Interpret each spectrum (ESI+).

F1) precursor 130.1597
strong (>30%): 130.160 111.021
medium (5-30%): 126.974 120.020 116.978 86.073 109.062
Tentative composition C8H20N+. Eluted at 9.4 min.

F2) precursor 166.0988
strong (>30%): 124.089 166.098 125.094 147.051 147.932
Tentative composition C8H12N3O+. A better scan would help confirm this. Eluted at 9.8 min.

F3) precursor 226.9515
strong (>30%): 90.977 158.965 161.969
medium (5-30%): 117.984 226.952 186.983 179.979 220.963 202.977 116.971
Likely inorganic or metal-containing ion. A better scan would help confirm this. Eluted at 9.2 min.

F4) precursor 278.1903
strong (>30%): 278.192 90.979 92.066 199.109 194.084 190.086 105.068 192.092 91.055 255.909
Tentative composition C20H24N+. Some main peaks are unassigned, so the spectrum may be mixed. Eluted at 9.3 min.

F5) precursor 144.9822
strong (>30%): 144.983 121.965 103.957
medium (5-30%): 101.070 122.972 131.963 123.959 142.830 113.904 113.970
Likely inorganic or metal-containing ion. Eluted at 9.9 min.

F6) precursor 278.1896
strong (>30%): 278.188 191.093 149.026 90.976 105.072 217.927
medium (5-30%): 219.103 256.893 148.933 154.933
The ion is C20H24N+. A better scan would help confirm this. Some main peaks are unassigned, so the spectrum may be mixed. Eluted at 9.8 min.

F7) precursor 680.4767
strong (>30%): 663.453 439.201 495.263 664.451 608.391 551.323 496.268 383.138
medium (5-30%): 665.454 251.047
Tentative composition C42H67NO4P+. Class: Organic phosphoric acids and derivatives. A better scan would help confirm this. Eluted at 9.1 min.
Peak assignments: 664.451: C41H63NO4P+ loss of CH4 | 663.453: C42H64O4P+ loss of NH3 | 608.391: C37H55NO4P+ loss of C5H12 | 551.323: C34H48O4P+ | 495.263: C30H40O4P+ | 439.201: C26H32O4P+ | 383.138: C22H24O4P+

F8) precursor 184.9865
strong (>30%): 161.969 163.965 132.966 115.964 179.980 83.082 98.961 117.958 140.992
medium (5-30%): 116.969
Likely inorganic or metal-containing ion. A better scan would help confirm this. Eluted at 9.3 min.

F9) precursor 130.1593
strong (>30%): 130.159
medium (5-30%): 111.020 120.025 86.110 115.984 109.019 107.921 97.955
Tentative composition C8H20N+. Eluted at 9.9 min.

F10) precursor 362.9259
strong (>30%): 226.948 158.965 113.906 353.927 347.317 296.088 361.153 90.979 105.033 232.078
Likely inorganic or metal-containing ion. A better scan would help confirm this. Eluted at 9.5 min.

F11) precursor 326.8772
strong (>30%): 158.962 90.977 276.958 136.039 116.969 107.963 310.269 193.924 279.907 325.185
Likely inorganic or metal-containing ion. A better scan would help confirm this. Eluted at 9.6 min.

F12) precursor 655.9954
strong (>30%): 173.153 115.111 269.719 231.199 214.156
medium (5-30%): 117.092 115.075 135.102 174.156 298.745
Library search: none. No formula scored well. Low-mass fragments fit 135.102 C6H15O3+. Eluted at 9.6 min.

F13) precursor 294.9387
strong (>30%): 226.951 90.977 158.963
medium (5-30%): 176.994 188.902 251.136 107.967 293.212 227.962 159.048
Likely inorganic or metal-containing ion. Eluted at 9.8 min.

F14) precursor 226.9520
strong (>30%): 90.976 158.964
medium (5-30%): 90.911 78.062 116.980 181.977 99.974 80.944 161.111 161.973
Probably not a sample metabolite as such: salt cluster ion, C3HO4F3Na3+. A better scan would help confirm this. Eluted at 9.9 min.

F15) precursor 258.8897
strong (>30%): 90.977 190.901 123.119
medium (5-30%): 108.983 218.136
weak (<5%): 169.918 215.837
Tentative composition C7H3Cl4O2+. A better scan would help confirm this. Some main peaks are unassigned, so the spectrum may be mixed. Eluted at 9.7 min.

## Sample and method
Sample origin: Homo sapiens
Acquired on: maXis
Clinical group: healthy
Time: week 8
Material: skin swab, Armpit
Treatment: personal products resumed
Method: C18 positive ESI, maXis Q-TOF
Title: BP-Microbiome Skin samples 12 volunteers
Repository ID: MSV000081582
